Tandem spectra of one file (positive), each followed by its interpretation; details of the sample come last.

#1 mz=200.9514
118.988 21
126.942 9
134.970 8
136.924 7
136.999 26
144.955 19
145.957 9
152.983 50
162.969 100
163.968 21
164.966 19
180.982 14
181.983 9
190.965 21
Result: Reads as inorganic or metal-containing ion. It comes off at 13 s.

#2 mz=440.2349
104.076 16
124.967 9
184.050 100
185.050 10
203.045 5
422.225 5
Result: Candidate ion formulas, none certain: C23H35N3NaO2S+ (score 0.16, explains 84%). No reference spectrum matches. It comes off at 156 s.

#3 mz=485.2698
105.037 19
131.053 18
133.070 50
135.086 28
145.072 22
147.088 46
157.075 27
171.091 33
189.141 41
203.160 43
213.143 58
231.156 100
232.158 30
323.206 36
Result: Formula: undetermined. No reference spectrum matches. It comes off at 173 s.

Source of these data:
Source: Pseudo-nitzschia multistriata
Acquired on: impact HD
Study design: and exo-metabolomes of different Pseudo-nitzschia multistriata diatom strains were profiled by LC-MS/MS. Cell pellets (endometabolome) and culture medium extracts (exometabolome) from many strains were analysed, together with medium blanks and QC runs.
Material: cells (endometabolome)
Title: Pseudo-nitzschia multistriata
